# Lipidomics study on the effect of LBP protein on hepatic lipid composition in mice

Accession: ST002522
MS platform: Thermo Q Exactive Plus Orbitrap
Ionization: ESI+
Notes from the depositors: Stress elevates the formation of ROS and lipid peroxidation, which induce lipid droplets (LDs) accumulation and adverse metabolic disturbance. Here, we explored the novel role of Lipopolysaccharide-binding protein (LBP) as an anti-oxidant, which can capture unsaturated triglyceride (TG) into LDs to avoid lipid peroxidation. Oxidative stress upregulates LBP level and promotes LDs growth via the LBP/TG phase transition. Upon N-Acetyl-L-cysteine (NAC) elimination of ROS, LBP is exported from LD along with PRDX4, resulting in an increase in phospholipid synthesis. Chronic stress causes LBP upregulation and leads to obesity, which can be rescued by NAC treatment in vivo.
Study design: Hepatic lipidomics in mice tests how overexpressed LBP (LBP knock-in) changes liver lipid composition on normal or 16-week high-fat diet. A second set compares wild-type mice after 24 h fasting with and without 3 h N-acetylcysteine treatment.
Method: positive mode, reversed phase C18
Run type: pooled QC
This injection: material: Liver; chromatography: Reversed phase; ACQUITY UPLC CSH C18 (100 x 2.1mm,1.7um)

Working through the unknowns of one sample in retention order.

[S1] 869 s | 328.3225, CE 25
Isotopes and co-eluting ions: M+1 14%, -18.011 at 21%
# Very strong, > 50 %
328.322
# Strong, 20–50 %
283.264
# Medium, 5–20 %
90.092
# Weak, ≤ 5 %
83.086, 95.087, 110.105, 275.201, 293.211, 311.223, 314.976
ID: Composition C20H42NO2+; not identified further.

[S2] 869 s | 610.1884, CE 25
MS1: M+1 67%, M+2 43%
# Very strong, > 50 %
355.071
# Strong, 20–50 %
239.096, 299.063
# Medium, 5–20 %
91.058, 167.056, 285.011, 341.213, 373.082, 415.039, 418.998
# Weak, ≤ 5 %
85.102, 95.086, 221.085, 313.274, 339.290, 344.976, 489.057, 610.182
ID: Reads as siloxane background ion. Estimated probability 0.95.

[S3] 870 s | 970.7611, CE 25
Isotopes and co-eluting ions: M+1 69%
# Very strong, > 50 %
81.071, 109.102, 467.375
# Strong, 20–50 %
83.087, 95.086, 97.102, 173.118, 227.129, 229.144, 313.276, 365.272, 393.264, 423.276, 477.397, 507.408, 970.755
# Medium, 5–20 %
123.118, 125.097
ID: Fragments with one fitting formula: 123.118 C9H15+, 109.102 C8H13+, 97.102 C7H13+, 95.086 C7H11+, 83.087 C6H11+, 81.071 C6H9+. No formula scored well. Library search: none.

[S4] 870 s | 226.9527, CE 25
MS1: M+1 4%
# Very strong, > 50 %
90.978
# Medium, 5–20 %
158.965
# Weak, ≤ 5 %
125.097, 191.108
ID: Probably not a sample metabolite as such: salt cluster ion, C3HO4F3Na3+. Estimated probability 0.97.

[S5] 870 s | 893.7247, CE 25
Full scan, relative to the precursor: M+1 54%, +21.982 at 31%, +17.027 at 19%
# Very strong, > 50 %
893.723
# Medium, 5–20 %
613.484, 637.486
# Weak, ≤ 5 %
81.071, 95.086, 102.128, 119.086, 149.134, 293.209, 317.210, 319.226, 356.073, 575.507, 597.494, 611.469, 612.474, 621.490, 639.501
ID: Tentative composition C55H98NaO7+.
Assigned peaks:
- 893.723 C55H98NaO7+ precursor
- 639.501 C39H68NaO5+
- 637.486 C39H66NaO5+
- 621.490 C39H66NaO4+
- 613.484 C37H66NaO5+
- 611.469 C37H64NaO5+
- 597.494 C39H65O4+
- 317.210 C18H30NaO3+
- 149.134 C11H17+
- 119.086 C9H11+
- 95.086 C7H11+
- 81.071 C6H9+

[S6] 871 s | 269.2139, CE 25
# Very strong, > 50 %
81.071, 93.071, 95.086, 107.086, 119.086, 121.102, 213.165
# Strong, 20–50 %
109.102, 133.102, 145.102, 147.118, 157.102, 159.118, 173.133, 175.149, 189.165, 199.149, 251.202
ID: Tentative composition C16H29O3+. Estimated probability 0.79. The spectrum may be mixed.
Assigned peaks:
- 199.149 C15H19+ (CH10O3 lost)
- 189.165 C14H21+ (C2H8O3 lost)
- 175.149 C13H19+ (C3H10O3 lost)
- 173.133 C13H17+ (C3H12O3 lost)
- 147.118 C11H15+
- 145.102 C11H13+
- 133.102 C10H13+
- 121.102 C9H13+
- 119.086 C9H11+
- 109.102 C8H13+
- 107.086 C8H11+
- 95.086 C7H11+
- 93.071 C7H9+
- 81.071 C6H9+

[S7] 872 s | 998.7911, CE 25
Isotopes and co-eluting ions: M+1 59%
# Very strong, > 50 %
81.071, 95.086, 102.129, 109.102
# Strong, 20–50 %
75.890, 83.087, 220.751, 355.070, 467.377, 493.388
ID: A weak lead: Hex2Cer 45:1;O2, C57H109NO13, [M+H-H2O]+. Estimated probability 0.61.
Assigned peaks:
- 493.388 C37H49+
- 467.377 C28H51O5+
- 355.070 C15H15O10+
- 109.102 C8H13+
- 102.129 C6H16N+
- 95.086 C7H11+
- 83.087 C6H11+
- 81.071 C6H9+

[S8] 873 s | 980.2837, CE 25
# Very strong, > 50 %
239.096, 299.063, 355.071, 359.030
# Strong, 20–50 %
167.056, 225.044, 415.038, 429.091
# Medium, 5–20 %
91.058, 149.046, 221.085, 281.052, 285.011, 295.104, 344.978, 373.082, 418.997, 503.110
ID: Reads as siloxane background ion. Estimated probability 0.95.

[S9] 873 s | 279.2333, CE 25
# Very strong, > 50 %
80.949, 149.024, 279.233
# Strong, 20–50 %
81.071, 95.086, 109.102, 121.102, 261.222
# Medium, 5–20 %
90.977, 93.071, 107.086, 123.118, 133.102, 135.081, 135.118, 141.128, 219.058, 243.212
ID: Composition C18H31O2+; not identified further. The spectrum may be mixed.

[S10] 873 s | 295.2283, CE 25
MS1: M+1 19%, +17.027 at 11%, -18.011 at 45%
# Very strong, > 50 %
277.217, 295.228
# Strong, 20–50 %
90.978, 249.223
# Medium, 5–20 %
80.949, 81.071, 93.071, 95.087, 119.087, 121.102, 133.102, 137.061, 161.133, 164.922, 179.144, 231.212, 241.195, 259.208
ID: Composition C18H31O3+; not identified further.

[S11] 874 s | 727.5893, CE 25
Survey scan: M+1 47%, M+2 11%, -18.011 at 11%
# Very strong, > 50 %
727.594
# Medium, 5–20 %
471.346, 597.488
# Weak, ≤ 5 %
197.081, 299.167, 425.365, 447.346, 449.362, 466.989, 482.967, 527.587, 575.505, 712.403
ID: Tentative composition C44H80NaO6+. Another ion of the same compound would help confirm this.

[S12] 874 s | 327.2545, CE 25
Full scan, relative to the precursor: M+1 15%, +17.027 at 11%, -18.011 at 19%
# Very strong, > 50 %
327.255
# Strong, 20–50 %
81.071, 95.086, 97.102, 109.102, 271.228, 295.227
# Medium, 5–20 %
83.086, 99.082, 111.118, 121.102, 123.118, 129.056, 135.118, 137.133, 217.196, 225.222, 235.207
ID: Composition C19H35O4+; not identified further. A better scan would help confirm this. Estimated probability 0.95.
Assigned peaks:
- 327.255 C19H35O4+ precursor
- 235.207 C16H27O+ (C3H8O3 lost)
- 137.133 C10H17+
- 135.118 C10H15+
- 129.056 C6H9O3+
- 123.118 C9H15+
- 121.102 C9H13+
- 111.118 C8H15+
- 109.102 C8H13+
- 99.082 C6H11O+
- 97.102 C7H13+
- 95.086 C7H11+
- 83.086 C6H11+
- 81.071 C6H9+

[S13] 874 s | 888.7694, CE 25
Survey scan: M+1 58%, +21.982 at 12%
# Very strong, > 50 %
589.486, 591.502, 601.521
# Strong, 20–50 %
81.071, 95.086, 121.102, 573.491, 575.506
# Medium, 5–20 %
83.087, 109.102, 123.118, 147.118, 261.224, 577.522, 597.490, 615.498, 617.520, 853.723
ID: Composition C55H102NO7+; not identified further. Class: Glycerolipids. Estimated probability 0.96.
Assigned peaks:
- 617.520 C39H69O5+
- 591.502 C37H67O5+
- 589.486 C37H65O5+
- 577.522 C37H69O4+
- 573.491 C37H65O4+
- 261.224 C18H29O+
- 147.118 C11H15+
- 123.118 C9H15+
- 121.102 C9H13+
- 109.102 C8H13+
- 95.086 C7H11+
- 83.087 C6H11+
- 81.071 C6H9+

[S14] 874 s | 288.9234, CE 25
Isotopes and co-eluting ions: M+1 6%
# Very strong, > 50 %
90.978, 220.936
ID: Reads as inorganic or metal-containing ion. A better scan would help confirm this. Estimated probability 0.78.

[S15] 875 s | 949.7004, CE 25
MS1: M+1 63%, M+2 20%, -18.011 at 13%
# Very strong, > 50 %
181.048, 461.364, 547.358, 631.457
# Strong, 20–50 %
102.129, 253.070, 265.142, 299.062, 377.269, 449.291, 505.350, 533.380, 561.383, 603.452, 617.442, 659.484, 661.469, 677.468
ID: Fragments with one fitting formula: 102.129 C6H16N+. No formula scored well. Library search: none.

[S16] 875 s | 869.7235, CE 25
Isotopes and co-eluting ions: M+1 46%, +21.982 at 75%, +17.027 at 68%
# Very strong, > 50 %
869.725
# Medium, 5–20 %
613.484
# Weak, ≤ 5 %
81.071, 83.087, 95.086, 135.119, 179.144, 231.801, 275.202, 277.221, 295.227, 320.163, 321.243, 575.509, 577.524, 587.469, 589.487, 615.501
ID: Tentative composition C53H98NaO7+.
Assigned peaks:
- 869.725 C53H98NaO7+ precursor
- 613.484 C37H66NaO5+
- 587.469 C35H64NaO5+
- 575.509 C37H67O4+
- 321.243 C18H34NaO3+
- 320.163 C16H25NaO5+•
- 295.227 C16H32NaO3+
- 275.202 C18H27O2+
- 179.144 C12H19O+
- 135.119 C10H15+
- 95.086 C7H11+
- 83.087 C6H11+
- 81.071 C6H9+

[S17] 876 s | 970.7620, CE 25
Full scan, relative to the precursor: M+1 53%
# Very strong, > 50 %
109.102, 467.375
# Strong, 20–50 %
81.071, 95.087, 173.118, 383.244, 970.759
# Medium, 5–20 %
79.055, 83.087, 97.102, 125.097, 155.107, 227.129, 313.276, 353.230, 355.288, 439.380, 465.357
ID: Fragments with one fitting formula: 109.102 C8H13+, 97.102 C7H13+, 95.087 C7H11+, 83.087 C6H11+, 81.071 C6H9+, 79.055 C6H7+. No formula scored well. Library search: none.

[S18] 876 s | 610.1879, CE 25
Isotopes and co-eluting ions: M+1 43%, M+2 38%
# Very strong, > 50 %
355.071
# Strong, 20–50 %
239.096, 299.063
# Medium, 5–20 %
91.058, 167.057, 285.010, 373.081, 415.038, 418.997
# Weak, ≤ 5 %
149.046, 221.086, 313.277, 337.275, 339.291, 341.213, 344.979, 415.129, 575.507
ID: Reads as siloxane background ion. Estimated probability 0.95.

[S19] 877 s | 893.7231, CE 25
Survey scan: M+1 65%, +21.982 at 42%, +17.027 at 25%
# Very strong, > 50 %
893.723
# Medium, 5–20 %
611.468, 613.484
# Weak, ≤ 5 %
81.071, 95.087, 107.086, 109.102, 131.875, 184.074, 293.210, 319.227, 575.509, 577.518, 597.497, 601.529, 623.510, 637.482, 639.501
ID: Tentative composition C55H98NaO7+.
Assigned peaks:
- 893.723 C55H98NaO7+ precursor
- 623.510 C41H67O4+
- 613.484 C37H66NaO5+
- 611.468 C37H64NaO5+
- 575.509 C37H67O4+
- 319.227 C18H32NaO3+
- 184.074 C9H12O4+•
- 109.102 C8H13+
- 107.086 C8H11+
- 95.087 C7H11+
- 81.071 C6H9+

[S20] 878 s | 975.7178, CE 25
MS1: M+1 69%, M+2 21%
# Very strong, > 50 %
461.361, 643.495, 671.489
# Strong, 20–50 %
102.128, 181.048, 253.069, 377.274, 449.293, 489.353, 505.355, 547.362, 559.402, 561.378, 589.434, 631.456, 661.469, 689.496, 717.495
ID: Fragments with one fitting formula: 102.128 C6H16N+. No formula scored well. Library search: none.

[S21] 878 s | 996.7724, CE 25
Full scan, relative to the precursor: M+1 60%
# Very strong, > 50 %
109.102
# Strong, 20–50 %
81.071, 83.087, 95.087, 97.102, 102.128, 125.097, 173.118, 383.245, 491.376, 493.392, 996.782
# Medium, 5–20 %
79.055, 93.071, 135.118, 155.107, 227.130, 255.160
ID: Fragments with one fitting formula: 135.118 C10H15+, 109.102 C8H13+, 102.128 C6H16N+, 97.102 C7H13+, 95.087 C7H11+, 93.071 C7H9+, 83.087 C6H11+, 81.071 C6H9+, 79.055 C6H7+. No formula scored well. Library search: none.

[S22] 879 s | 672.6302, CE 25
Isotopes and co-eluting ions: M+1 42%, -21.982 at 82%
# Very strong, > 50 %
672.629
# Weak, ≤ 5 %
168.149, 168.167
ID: Composition C42H83NNaO3+; not identified further. Another ion of the same compound would help confirm this.

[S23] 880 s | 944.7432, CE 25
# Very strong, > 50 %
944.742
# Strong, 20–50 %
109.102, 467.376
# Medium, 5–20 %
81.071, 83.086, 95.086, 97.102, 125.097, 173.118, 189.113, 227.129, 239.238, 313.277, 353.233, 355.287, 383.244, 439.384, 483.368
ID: Fragments with one fitting formula: 125.097 C8H13O+, 109.102 C8H13+, 97.102 C7H13+, 95.086 C7H11+, 83.086 C6H11+, 81.071 C6H9+. No formula scored well. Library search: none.

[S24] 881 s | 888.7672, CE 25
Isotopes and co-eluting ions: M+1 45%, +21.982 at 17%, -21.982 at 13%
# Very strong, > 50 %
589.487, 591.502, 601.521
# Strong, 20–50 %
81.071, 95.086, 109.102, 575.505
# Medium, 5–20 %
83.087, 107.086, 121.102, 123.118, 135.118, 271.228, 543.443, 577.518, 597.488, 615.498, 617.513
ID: Composition C55H102NO7+; not identified further. Estimated probability 0.96.
Assigned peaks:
- 591.502 C37H67O5+
- 589.487 C37H65O5+
- 271.228 C16H31O3+
- 135.118 C10H15+
- 123.118 C9H15+
- 121.102 C9H13+
- 109.102 C8H13+
- 107.086 C8H11+
- 95.086 C7H11+
- 83.087 C6H11+
- 81.071 C6H9+

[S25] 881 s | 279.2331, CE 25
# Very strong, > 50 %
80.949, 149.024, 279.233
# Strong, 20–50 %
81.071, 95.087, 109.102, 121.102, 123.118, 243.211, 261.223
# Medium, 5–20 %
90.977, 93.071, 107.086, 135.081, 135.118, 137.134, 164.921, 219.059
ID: Composition C18H31O2+; not identified further. Class: Fatty Acyls. Estimated probability 1.00. The spectrum may be mixed.
Assigned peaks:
- 279.233 C18H31O2+ precursor
- 261.223 C18H29O+ (H2O lost)
- 137.134 C10H17+
- 135.118 C10H15+
- 135.081 C9H11O+
- 123.118 C9H15+
- 121.102 C9H13+
- 109.102 C8H13+
- 107.086 C8H11+
- 95.087 C7H11+
- 93.071 C7H9+
- 81.071 C6H9+
